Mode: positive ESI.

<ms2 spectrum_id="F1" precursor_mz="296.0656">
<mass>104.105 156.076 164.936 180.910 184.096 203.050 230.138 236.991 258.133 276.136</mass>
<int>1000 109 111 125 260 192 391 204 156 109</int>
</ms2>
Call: Precursor loses C3H9N to 236.991. Best ion formula, uncertain: C8H20KNO6P+. This scan alone may not settle the call. It comes off at 0.3 min.

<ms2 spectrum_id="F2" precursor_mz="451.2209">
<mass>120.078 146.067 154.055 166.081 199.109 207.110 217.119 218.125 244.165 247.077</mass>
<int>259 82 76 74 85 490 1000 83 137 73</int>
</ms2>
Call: Likely formula C21H30N4O7 ([M+H]+, ion C21H31N4O7+). Class: Polypeptides. This scan alone may not settle the call. It comes off at 2.3 min.
Possible structures for C21H30N4O7 [M+H]+ (probability): CC(O)C(NC(=O)C1CCCN1C(=O)C(Cc1ccccc1)NC(=O)C(N)CO)C(=O)O (in silico), p=0.17; something else, p=0.83

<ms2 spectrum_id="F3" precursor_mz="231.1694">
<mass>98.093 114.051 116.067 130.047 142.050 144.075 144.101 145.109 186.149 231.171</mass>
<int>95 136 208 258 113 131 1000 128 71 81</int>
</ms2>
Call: Best ion formula, uncertain: C11H23N2O3+. This spectrum alone may not be enough to confirm it. It comes off at 2.4 min.

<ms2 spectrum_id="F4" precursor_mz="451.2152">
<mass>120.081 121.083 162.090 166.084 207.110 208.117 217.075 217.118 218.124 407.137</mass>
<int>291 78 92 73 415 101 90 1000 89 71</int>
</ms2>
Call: Likely formula C21H30N4O7 ([M+H]+, ion C21H31N4O7+). This scan alone may not settle the call. It comes off at 2.4 min.
Possible structures for C21H30N4O7 [M+H]+ (probability): CC(O)C(NC(=O)C1CCCN1C(=O)C(Cc1ccccc1)NC(=O)C(N)CO)C(=O)O (in silico), p=0.17; something else, p=0.83

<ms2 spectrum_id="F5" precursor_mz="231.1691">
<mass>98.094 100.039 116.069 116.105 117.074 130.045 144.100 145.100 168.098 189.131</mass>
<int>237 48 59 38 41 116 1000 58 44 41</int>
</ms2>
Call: Low-mass fragments fit 116.069 C5H10NO2+. Candidate ion formulas, none certain: C11H23N2O3+ (43% of fragment height). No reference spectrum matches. It comes off at 2.5 min.

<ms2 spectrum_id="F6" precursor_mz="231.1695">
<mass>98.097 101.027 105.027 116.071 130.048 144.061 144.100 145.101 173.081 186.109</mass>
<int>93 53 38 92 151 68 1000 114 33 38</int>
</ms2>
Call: Low-mass fragments fit 116.071 C5H10NO2+, 98.097 C6H12N+. Candidate ion formulas, none certain: C11H23N2O3+ (63% of fragment height). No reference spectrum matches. It comes off at 2.6 min.

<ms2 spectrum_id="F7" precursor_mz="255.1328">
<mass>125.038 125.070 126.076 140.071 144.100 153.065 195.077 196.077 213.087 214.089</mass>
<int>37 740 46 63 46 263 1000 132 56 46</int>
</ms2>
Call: Candidate ion formulas, none certain: C12H19N2O4+ (60% of fragment height). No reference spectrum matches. It comes off at 2.6 min.

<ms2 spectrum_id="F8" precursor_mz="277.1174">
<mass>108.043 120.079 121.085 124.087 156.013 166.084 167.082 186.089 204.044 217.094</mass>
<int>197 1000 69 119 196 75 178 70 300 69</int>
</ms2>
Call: Best ion formula, uncertain: C14H17N2O4+. Class: Carboxylic acids and derivatives. It comes off at 2.8 min.
Possible structures for C14H18N2O5 [M+H-H2O]+ (probability): Glutamylphenylalanine, NC(CCC(=O)NC(Cc1ccccc1)C(=O)O)C(=O)O, p=0.09; Aspartame, COC(=O)C(Cc1ccccc1)NC(=O)C(N)CC(=O)O, p=0.05; something else, p=0.86

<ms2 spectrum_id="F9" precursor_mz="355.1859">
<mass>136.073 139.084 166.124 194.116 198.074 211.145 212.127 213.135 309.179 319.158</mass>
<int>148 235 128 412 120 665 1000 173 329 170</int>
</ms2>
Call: Precursor loses CH2O2 to 309.179. Likely formula C18H22N6O2 ([M+H]+, ion C18H23N6O2+). This scan alone may not settle the call. It comes off at 2.8 min.
Possible structures for C18H22N6O2 [M+H]+ (probability): NC(N)=NCCCC1NC(=O)C2Cc3c([nH]c4ccccc34)CN2C1=O, p=0.33; something else, p=0.67

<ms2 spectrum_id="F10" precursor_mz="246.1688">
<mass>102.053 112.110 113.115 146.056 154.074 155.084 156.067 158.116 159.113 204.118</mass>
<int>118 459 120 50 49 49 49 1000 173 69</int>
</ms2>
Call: Best ion formula, uncertain: C12H24NO4+. This scan alone may not settle the call. It comes off at 2.9 min.

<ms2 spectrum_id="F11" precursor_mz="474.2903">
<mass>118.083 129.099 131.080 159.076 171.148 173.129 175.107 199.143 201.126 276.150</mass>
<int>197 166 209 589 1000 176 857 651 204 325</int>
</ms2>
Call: Likely formula C21H39N5O7 ([M+H]+, ion C21H40N5O7+). It comes off at 3.1 min.
Possible structures for C21H39N5O7 [M+H]+ (probability): CC(C)C(N)C(=O)NC(C(=O)NC(C(=O)NCC(=O)NC(C(=O)O)C(C)C)C(C)O)C(C)C (in silico), p=0.13; CC(C)C(N)C(=O)NC(C(=O)NCC(=O)NC(C(=O)NC(C(=O)O)C(C)C)C(C)O)C(C)C (in silico), p=0.07; something else, p=0.80

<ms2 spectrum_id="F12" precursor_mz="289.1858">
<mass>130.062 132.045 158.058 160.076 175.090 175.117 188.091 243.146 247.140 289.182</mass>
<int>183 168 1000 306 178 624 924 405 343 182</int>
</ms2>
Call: Precursor loses C3H6 to 247.140, C2H6O to 243.146. No formula scored well. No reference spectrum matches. It comes off at 3.2 min.

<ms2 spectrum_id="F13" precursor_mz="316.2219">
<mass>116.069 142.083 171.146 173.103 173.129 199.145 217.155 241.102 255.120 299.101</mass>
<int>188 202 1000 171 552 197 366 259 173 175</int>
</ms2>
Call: Low-mass fragments fit 116.069 C5H10NO2+. No formula scored well. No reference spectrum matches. It comes off at 3.3 min.

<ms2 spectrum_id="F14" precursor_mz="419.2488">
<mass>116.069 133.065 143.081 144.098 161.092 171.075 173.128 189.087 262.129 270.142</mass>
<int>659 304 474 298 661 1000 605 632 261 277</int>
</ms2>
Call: Tentatively CC(C)CC(NC(=O)C(NC(=O)C(NC(=O)C(N)CO)C(C)O)C(C)C)C(=O)O or a related isomer (C18H34N4O7, [M+H]+). This scan alone may not settle the call. It comes off at 3.4 min.
Possible structures for C18H34N4O7 [M+H]+ (probability): CC(C)CC(NC(=O)C(NC(=O)C(NC(=O)C(N)CO)C(C)O)C(C)C)C(=O)O, p=0.18; CCC(C)C(NC(=O)C(NC(=O)C(NC(=O)C(N)CO)C(C)O)C(C)C)C(=O)O (in silico), p=0.03; something else, p=0.79

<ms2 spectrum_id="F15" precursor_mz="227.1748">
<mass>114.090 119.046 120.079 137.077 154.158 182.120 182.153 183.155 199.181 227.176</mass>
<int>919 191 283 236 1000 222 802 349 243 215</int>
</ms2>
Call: Precursor loses CO to 199.181, CH3NO to 182.153. Fragments: 182.153 C11H20NO+, 154.158 C10H20N+, 120.079 C8H10N+, 114.090 C6H12NO+. Best ion formula, uncertain: C12H23N2O2+. It comes off at 3.7 min.

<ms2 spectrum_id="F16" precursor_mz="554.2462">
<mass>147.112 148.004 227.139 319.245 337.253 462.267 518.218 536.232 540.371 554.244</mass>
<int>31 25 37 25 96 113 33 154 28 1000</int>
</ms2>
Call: Precursor loses H2O to 536.232. Best ion formula, uncertain: C29H36N3O8+. This scan alone may not settle the call. It comes off at 4.2 min.

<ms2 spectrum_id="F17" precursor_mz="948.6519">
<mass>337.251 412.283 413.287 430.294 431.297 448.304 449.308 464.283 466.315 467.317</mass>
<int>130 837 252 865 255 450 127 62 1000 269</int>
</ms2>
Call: Best ion formula, uncertain: C52H90N3O12+. This ion alone may not settle the call. It comes off at 4.6 min.

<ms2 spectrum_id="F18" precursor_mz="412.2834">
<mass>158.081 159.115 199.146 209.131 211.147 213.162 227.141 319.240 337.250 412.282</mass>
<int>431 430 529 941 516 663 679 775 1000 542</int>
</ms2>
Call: Precursor loses C2H5NO2 to 337.250. Likely formula C26H41NO5 ([M+H-2H2O]+, ion C26H38NO3+). Class: Steroids and steroid derivatives. It comes off at 4.6 min.

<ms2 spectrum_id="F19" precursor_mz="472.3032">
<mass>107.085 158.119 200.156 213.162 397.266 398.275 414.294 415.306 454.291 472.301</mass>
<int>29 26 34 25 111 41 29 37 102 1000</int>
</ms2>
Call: Precursor loses H2O to 454.291. Likely glycodeoxycholic acid, CC(CCC(=O)NCC(=O)O)C1CCC2C3CCC4CC(O)CCC4(C)C3CC(O)C12C or a close isomer (C26H43NO5, [M+Na]+). Class: Steroids and steroid derivatives. This scan alone may not settle the call. It comes off at 5.2 min.
Possible structures for C26H43NO5 [M+Na]+ (probability): glycodeoxycholic acid, CC(CCC(=O)NCC(=O)O)C1CCC2C3CCC4CC(O)CCC4(C)C3CC(O)C12C, p=0.39; Glycoursodeoxycholic acid, CC(CCC(=O)NCC(=O)O)C1CCC2C3C(O)CC4CC(O)CCC4(C)C3CCC12C, p=0.10; Glycohyodeoxycholic acid, CC(CCC(=O)NCC(=O)O)C1CCC2C3CC(O)C4CC(O)CCC4(C)C3CCC12C, p=0.03; something else, p=0.48

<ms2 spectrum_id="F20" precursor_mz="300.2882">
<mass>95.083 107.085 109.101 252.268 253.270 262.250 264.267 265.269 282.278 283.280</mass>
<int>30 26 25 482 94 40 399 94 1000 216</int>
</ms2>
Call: Precursor loses H2O to 282.278, 2 H2O to 264.267. The ion is C18H38NO2+. This scan alone may not settle the call. It comes off at 5.4 min.

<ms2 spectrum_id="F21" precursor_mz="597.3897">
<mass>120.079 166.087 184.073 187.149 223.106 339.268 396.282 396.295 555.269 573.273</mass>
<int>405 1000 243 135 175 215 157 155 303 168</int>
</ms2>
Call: Likely formula C35H52N2O6 ([M+H]+, ion C35H53N2O6+). Class: Steroids and steroid derivatives. This scan alone may not settle the call. It comes off at 5.6 min.
Possible structures for C35H52N2O6 [M+H]+ (probability): CC(CCC(=O)NCC(=O)NC(Cc1ccccc1)C(=O)O)C1CCC2C3CCC4CC(O)CCC4(C)C3CC(O)C12C (in silico), p=0.13; CC(CCC(=O)NCC(=O)NC(Cc1ccccc1)C(=O)O)C1CCC2C3C(O)CC4CC(O)CCC4(C)C3CCC12C (in silico), p=0.03; something else, p=0.84

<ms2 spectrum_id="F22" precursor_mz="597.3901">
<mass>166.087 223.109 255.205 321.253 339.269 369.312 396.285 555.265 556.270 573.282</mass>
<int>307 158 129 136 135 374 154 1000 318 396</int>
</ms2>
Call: Likely formula C35H52N2O6 ([M+H]+, ion C35H53N2O6+). Class: Steroids and steroid derivatives. This scan alone may not settle the call. It comes off at 5.7 min.
Possible structures for C35H52N2O6 [M+H]+ (probability): CC(CCC(=O)NCC(=O)NC(Cc1ccccc1)C(=O)O)C1CCC2C3CCC4CC(O)CCC4(C)C3CC(O)C12C (in silico), p=0.14; CC(CCC(=O)NCC(=O)NC(Cc1ccccc1)C(=O)O)C1CCC2C3C(O)CC4CC(O)CCC4(C)C3CCC12C (in silico), p=0.03; something else, p=0.83

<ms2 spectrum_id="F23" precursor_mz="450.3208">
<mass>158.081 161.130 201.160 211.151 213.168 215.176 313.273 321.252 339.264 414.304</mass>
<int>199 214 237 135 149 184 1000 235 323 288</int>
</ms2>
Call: Assigned ions: 339.264 C24H35O+, 313.273 C19H37O3+. Likely formula C26H43NO5 ([M+H]+, ion C26H44NO5+). Class: Steroids and steroid derivatives. It comes off at 5.9 min.
Possible structures for C26H43NO5 [M+H]+ (probability): glycodeoxycholic acid, CC(CCC(=O)NCC(=O)O)C1CCC2C3CCC4CC(O)CCC4(C)C3CC(O)C12C, p=0.26; something else, p=0.74

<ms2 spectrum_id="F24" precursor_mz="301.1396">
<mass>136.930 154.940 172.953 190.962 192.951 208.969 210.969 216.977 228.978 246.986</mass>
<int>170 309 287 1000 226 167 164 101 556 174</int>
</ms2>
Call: Best ion formula, uncertain: C16H22NaO4+. This ion alone may not settle the call. Some main peaks are unassigned, so the spectrum may be mixed. It comes off at 6.4 min.

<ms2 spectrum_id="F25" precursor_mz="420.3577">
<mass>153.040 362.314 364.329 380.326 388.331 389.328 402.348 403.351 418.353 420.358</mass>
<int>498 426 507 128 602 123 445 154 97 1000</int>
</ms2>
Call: Precursor loses H2O to 402.348, CH4O to 388.331. No formula scored well. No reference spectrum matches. It comes off at 6.8 min.

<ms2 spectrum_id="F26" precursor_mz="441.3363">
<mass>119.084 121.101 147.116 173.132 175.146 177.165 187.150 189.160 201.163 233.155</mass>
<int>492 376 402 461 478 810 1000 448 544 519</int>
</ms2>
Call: Best ion formula, uncertain: C29H45O3+. This scan alone may not settle the call. It comes off at 7.0 min.

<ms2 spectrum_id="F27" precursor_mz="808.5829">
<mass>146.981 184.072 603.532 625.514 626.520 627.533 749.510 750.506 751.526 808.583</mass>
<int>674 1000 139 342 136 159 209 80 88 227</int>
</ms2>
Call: Precursor loses C3H9N to 749.510. Best ion formula, uncertain: C46H83NO8P+. This scan alone may not settle the call. It comes off at 7.0 min.

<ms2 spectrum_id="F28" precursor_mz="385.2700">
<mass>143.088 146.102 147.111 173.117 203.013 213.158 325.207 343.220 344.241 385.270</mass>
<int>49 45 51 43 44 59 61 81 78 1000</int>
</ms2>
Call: Precursor loses C3H6 to 343.220. Best ion formula, uncertain: C23H38NaO3+. This ion alone may not settle the call. It comes off at 7.4 min.

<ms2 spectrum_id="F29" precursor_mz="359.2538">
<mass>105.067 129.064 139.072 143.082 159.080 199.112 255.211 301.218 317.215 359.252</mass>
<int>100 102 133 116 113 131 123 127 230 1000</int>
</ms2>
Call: Best ion formula, uncertain: C21H36NaO3+. This scan alone may not settle the call. It comes off at 7.4 min.

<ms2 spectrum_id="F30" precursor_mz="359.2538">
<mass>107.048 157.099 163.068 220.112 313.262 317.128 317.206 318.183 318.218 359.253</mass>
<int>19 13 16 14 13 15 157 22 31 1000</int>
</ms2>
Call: Precursor loses C3H6 to 317.206. Likely formula C21H36O3 ([M+Na]+, ion C21H36NaO3+). This scan alone may not settle the call. It comes off at 7.5 min.

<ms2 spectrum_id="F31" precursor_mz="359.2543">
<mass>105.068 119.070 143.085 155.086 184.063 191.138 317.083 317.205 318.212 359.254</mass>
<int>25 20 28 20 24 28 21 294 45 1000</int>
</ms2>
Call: Precursor loses C3H6 to 317.205. Likely formula C21H36O3 ([M+Na]+, ion C21H36NaO3+). This scan alone may not settle the call. It comes off at 7.6 min.

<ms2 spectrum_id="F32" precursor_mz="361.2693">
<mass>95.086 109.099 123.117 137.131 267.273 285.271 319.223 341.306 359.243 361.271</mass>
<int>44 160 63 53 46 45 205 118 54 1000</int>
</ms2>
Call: Precursor loses C3H6 to 319.223. Best ion formula, uncertain: C23H37O3+. This scan alone may not settle the call. It comes off at 7.7 min.

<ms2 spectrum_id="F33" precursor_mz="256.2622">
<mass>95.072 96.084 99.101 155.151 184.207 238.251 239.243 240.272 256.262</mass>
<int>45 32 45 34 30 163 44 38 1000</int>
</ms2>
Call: Precursor loses H2O to 238.251. Best ion formula, uncertain: C16H34NO+. It comes off at 7.8 min.

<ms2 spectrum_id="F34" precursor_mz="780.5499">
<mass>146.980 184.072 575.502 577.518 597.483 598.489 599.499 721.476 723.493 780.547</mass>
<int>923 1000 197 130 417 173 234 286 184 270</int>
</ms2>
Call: Precursor loses C3H9N to 721.476. Best ion formula, uncertain: C42H80NNaO8P+. Class: Glycerophospholipids. It comes off at 7.9 min.

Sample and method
Source given for the study: animalia
MS platform: maXis
Preparation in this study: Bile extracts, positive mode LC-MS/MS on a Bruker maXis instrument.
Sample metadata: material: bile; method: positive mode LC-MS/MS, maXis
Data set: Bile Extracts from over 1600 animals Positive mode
